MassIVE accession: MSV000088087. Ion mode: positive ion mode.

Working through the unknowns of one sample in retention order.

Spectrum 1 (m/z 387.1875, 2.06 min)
strong (>30%): 86.097 [C5H12N+] 387.187 [C16H27N4O7+ precursor]
medium (5-30%): 70.065 [C4H8N+] 72.081 [C4H10N+] 81.034 [C5H5O+] 84.045 [C4H6NO+] 84.081 [C5H10N+] 110.071 [C5H8N3+] 120.081 [C8H10N+] 127.087 [C6H11N2O+] 129.103 [C6H13N2O+] 297.156 [C13H21N4O4+ loss of C3H6O3]
weak (<5%): 56.050 [C3H6N+] 82.052 103.889 109.050 [C3H9O4+] 116.071 [C5H10NO2+] 130.050 [C5H8NO3+] 136.076 [C8H10NO+] 143.119 [C7H15N2O+] 144.102 [C7H14NO2+] 160.815 173.129 [C8H17N2O2+] 226.778 233.000 259.968 279.801 335.692
-> Best ion formula, uncertain: C16H27N4O7+. A better scan would help confirm this. Confidence 0.79.

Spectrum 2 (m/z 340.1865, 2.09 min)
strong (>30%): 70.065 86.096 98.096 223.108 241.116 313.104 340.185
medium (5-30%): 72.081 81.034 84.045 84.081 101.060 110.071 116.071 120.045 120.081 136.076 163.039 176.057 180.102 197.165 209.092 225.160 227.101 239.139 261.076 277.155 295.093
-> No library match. Candidate ion formulas, none certain: C16H26N3O5+, score 0.21. By mass alone: 136.076 C8H10NO+, 120.081 C8H10N+, 116.071 C5H10NO2+, 110.071 C5H8N3+, 101.060 C5H9O2+, 98.096 C6H12N+, 86.096 C5H12N+, 84.081 C5H10N+, 84.045 C4H6NO+, 81.034 C5H5O+, 72.081 C4H10N+, 70.065 C4H8N+.

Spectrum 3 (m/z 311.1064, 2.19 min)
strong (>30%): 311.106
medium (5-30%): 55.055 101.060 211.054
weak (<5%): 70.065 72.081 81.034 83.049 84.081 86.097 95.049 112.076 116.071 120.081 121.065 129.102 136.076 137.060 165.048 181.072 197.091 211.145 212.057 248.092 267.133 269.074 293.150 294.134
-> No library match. Candidate ion formulas, none certain: C14H19N2O4S+, score 0.87. The first would be C14H18N2O4S as [M+H]+. If C14H19N2O4S+: assigned ions: 267.133 C13H19N2O4+, 248.092 C13H14NO4+, 211.145 C11H19N2O2+, 211.054 C9H11N2O2S+, 165.048 C8H9N2S+, 137.060 C8H9O2+, 136.076 C8H10NO+, 129.102 C6H13N2O+, 121.065 C8H9O+, 120.081 C8H10N+, 116.071 C5H10NO2+, 112.076 C6H10NO+, 101.060 C5H9O2+, 95.049 C6H7O+, 86.097 C5H12N+, 84.081 C5H10N+, 83.049 C5H7O+, 81.034 C5H5O+, 72.081 C4H10N+, 70.065 C4H8N+, 55.055 C4H7+. Neutral losses: C6H10O4 to 165.048.

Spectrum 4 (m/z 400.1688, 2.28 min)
strong (>30%): 86.097 [C5H12N+] 269.074 [C15H13N2OS+] 400.168 [C21H26N3O3S+ precursor]
medium (5-30%): 70.065 [C4H8N+] 72.081 [C4H10N+] 84.081 [C5H10N+] 120.081 [C8H10N+] 129.103 [C6H13N2O+] 158.118 [C8H16NO2+] 171.149 [C9H19N2O+] 185.165 199.145 [C10H19N2O2+] 203.139 [C9H19N2O3+] 213.160 [C11H21N2O2+] 226.032 [C13H8NOS+] 236.095 270.078 295.090 [C17H15N2OS+]
weak (<5%): 84.045 97.028 116.071 132.102 136.076 [C8H10NO+] 143.071 178.050 189.124 [C8H17N2O3+] 237.102 271.070
-> C21H26N3O3S+; most likely C21H25N3O3S as [M+H]+. No structure assigned. Likely class: Benzothiazepines. Confidence 0.75.
Ranked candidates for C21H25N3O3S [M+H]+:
  7-Hydroxy Quetiapine, OCCOCCN1CCN(C2=Nc3ccc(O)cc3Sc3ccccc32)CC1 (0.39)
  Quetiapine Sulfoxide, [O-][S+]1c2ccccc2N=C(N2CCN(CCOCCO)CC2)c2ccccc21 (0.08)
  OCCOCCN1CCN(C2=Nc3cc(O)ccc3Sc3ccccc32)CC1 (0.05)
  none of these (0.48)

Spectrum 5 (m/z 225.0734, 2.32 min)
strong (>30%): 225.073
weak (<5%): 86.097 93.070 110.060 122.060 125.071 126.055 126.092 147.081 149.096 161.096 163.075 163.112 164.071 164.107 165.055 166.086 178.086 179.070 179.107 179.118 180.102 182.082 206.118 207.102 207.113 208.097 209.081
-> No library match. Formula: undetermined. By mass alone: 122.060 C7H8NO+, 93.070 C7H9+.

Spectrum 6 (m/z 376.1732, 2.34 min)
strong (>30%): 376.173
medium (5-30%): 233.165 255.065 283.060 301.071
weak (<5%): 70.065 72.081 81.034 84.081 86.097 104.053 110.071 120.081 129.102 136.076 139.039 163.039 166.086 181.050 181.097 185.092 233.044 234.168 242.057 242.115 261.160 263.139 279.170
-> The ion is C18H27NNaO6+. This ion alone may not settle the call.

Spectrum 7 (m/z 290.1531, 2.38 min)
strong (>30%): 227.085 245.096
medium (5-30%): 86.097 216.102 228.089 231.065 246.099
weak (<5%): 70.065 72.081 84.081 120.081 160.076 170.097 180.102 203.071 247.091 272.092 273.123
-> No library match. Candidate ion formulas, none certain: C12H24N3O3S+, score 0.20. Neutral losses: C2H7N to 245.096. By mass alone: 86.097 C5H12N+.

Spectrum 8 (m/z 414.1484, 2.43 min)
strong (>30%): 86.097 [C5H12N+] 269.074 [C15H13N2OS+] 414.148 [C21H24N3O4S+ precursor]
medium (5-30%): 70.065 [C4H8N+] 72.081 [C4H10N+] 84.081 [C5H10N+] 120.081 [C8H10N+] 136.076 [C8H10NO+] 143.118 [C7H15N2O+] 172.097 [C8H14NO3+] 226.032 [C13H8NOS+] 229.155 237.102 [C15H13N2O+] 270.078 295.090 [C17H15N2OS+] 368.197
weak (<5%): 84.044 85.029 [C4H5O2+] 116.071 [C5H10NO2+] 132.102 171.149 185.165 198.993 199.145 207.113 [C11H15N2O2+] 215.139 217.154 236.094
-> C21H24N3O4S+; most likely C21H23N3O4S as [M+H]+. No structure assigned. Likely class: Benzothiazepines. Confidence 0.90.
Ranked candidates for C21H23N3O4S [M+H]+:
  O=C(O)COCCN1CCN(C2=Nc3ccc(O)cc3Sc3ccccc32)CC1 (in silico) (0.07)
  O=C(O)COCCN1CCN(C2=Nc3ccccc3Sc3ccc(O)cc32)CC1 (in silico) (0.03)
  O=C(O)COCCN1CCN(C2=Nc3cccc(O)c3Sc3ccccc32)CC1 (in silico) (0.03)
  none of these (0.87)

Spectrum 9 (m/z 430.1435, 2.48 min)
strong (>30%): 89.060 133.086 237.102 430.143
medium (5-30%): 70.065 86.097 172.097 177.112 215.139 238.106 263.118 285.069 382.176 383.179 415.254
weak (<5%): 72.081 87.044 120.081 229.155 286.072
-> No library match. Candidate ion formulas, none certain: C21H24N3O5S+, score 0.76. The first would be C21H23N3O5S as [M+H]+. If C21H24N3O5S+: assigned ions: 382.176 C21H24N3O4+, 285.069 C15H13N2O2S+, 263.118 C17H15N2O+, 237.102 C15H13N2O+, 172.097 C8H14NO3+, 87.044 C4H7O2+, 86.097 C5H12N+, 70.065 C4H8N+.

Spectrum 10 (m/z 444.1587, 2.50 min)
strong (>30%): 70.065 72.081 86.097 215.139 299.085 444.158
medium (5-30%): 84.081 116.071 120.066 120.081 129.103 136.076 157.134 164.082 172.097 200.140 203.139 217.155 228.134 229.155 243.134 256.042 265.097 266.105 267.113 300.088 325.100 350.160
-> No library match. Candidate ion formulas, none certain: C22H26N3O5S+, score 0.84. The first would be C22H25N3O5S as [M+H]+. If C22H26N3O5S+: fragments: 325.100 C18H17N2O2S+, 299.085 C16H15N2O2S+, 267.113 C16H15N2O2+, 265.097 C16H13N2O2+, 256.042 C14H10NO2S+, 243.134 C11H19N2O4+, 228.134 C10H18N3O3+, 215.139 C10H19N2O3+, 203.139 C9H19N2O3+, 200.140 C9H18N3O2+, 172.097 C8H14NO3+, 164.082 C8H10N3O+, 157.134 C8H17N2O+, 136.076 C8H10NO+, 129.103 C6H13N2O+, 120.081 C8H10N+, 120.066 C4H10NO3+, 116.071 C5H10NO2+, 86.097 C5H12N+, 84.081 C5H10N+, 72.081 C4H10N+, 70.065 C4H8N+.

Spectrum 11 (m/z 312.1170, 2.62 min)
strong (>30%): 312.116 [C17H18N3OS+ precursor]
medium (5-30%): 70.065 [C4H8N+] 86.097 [C5H12N+] 116.071 154.123 169.097 194.118 226.032 [C13H8NOS+ loss of C4H10N2] 236.094 [C15H12N2O+•] 243.058 269.074 [C15H13N2OS+ loss of C2H5N]
weak (<5%): 72.081 [C4H10N+] 81.034 [C5H5O+] 84.081 [C5H10N+] 94.065 [C6H8N+] 98.096 [C6H12N+] 101.060 120.081 [C8H10N+] 126.055 130.065 [C9H8N+] 152.107 [C9H14NO+] 155.118 168.102 195.122 237.101 266.102 270.078 295.090 [C17H15N2OS+ loss of NH3]
-> Best ion formula, uncertain: C17H18N3OS+. Likely class: Benzothiazepines. Confidence 0.58.
Ranked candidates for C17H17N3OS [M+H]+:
  6-piperazin-1-ylbenzo[b][1,4]benzothiazepin-2-ol, Oc1ccc2c(c1)Sc1ccccc1C(N1CCNCC1)=N2 (0.38)
  none of these (0.62)

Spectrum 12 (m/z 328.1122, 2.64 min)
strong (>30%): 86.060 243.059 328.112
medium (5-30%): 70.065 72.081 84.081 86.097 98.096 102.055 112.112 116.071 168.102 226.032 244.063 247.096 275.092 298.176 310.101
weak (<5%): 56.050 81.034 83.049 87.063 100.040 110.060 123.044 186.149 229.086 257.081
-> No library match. Candidate ion formulas, none certain: C17H18N3O2S+, score 0.09. By mass alone: 168.102 C9H14NO2+, 116.071 C5H10NO2+, 112.112 C7H14N+, 102.055 C4H8NO2+, 98.096 C6H12N+, 86.097 C5H12N+, 86.060 C4H8NO+, 84.081 C5H10N+, 72.081 C4H10N+, 70.065 C4H8N+.

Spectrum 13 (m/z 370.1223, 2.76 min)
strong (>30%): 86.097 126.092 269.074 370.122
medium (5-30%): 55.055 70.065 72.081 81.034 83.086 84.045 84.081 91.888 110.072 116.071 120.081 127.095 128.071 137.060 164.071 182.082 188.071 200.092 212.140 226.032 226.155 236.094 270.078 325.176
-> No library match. Candidate ion formulas, none certain: C19H20N3O3S+, score 0.86. The first would be C19H19N3O3S as [M+H]+. If C19H20N3O3S+: fragments: 269.074 C15H13N2OS+, 226.032 C13H8NOS+, 188.071 C11H10NO2+, 182.082 C9H12NO3+, 164.071 C9H10NO2+, 137.060 C8H9O2+, 128.071 C6H10NO2+, 126.092 C7H12NO+, 120.081 C8H10N+, 116.071 C5H10NO2+, 110.072 C5H8N3+, 86.097 C5H12N+, 84.081 C5H10N+, 84.045 C4H6NO+, 83.086 C6H11+, 81.034 C5H5O+, 72.081 C4H10N+, 70.065 C4H8N+, 55.055 C4H7+.

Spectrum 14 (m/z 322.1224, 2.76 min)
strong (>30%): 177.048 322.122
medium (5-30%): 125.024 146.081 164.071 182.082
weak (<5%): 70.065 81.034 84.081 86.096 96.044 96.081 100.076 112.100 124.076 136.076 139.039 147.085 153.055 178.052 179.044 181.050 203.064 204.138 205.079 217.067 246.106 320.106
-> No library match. Candidate ion formulas, none certain: C15H20N3O3S+, score 0.68. The first would be C15H19N3O3S as [M+H]+. If C15H20N3O3S+: peaks explained: 246.106 C13H16N3S+, 203.064 C11H11N2S+, 182.082 C9H12NO3+, 177.048 C9H9N2S+, 164.071 C9H10NO2+, 146.081 C6H12NO3+, 139.039 C7H7O3+, 125.024 C6H5O3+, 124.076 C7H10NO+, 100.076 C5H10NO+, 96.044 C5H6NO+, 86.096 C5H12N+, 70.065 C4H8N+.

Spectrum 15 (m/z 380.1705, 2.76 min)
strong (>30%): 121.065 [C8H9O+]
medium (5-30%): 122.068 138.092 [C8H12NO+] 187.144 380.170 [C19H26NO7+ precursor]
weak (<5%): 79.054 86.097 93.070 95.049 99.044 109.065 120.081 164.071
-> Best ion formula, uncertain: C19H26NO7+. Confidence 0.88.

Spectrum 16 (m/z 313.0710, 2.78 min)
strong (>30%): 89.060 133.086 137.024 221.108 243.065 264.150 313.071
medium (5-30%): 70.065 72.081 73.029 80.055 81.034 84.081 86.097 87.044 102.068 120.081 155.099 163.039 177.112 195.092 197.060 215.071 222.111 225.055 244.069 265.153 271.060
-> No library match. Formula: undetermined. Neutral losses: C2H2O to 271.060. By mass alone: 133.086 C6H13O3+, 120.081 C8H10N+, 89.060 C4H9O2+, 87.044 C4H7O2+, 86.097 C5H12N+, 84.081 C5H10N+, 81.034 C5H5O+, 73.029 C3H5O2+, 72.081 C4H10N+, 70.065 C4H8N+.

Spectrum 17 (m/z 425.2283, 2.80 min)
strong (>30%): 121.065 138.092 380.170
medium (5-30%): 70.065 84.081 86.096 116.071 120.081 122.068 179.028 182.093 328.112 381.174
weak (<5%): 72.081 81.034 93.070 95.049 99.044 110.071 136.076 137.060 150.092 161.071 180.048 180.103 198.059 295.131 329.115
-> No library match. Candidate ion formulas, none certain: C21H33N2O7+, score 0.37. Neutral losses: C2H7N to 380.170. By mass alone: 138.092 C8H12NO+, 121.065 C8H9O+, 120.081 C8H10N+, 116.071 C5H10NO2+, 86.096 C5H12N+, 84.081 C5H10N+, 70.065 C4H8N+.

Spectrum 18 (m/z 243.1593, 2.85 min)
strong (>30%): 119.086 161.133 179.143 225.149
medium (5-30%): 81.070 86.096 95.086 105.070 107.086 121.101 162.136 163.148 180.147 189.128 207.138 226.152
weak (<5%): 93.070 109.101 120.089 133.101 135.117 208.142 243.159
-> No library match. Formula: undetermined. Neutral losses: H2O to 225.149, 2 H2O to 207.138, CH2O2 + H2O to 179.143. By mass alone: 163.148 C12H19+, 121.101 C9H13+, 107.086 C8H11+, 95.086 C7H11+, 86.096 C5H12N+, 81.070 C6H9+.

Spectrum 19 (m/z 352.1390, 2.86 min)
strong (>30%): 241.086 [C15H13O3+] 299.091 [C17H15O5+ loss of 2 H2O + NH3] 317.102 [C17H17O6+ loss of H2O + NH3]
medium (5-30%): 70.065 86.096 120.081 164.071 [C9H10NO2+] 181.065 [C13H9O+] 181.097 209.060 [C14H9O2+] 213.091 [C14H13O2+] 226.062 242.089 258.089 273.112 [C16H17O4+ loss of CH5NO3] 300.095 318.105 335.112 [C17H19O7+ loss of NH3]
weak (<5%): 81.034 [C5H5O+] 84.081 116.071 124.076 126.092 136.076 138.092 182.082 188.071 274.116
-> C17H22NO7+; most likely C17H18O7 as [M+NH4]+. No structure assigned. Confidence 0.89.
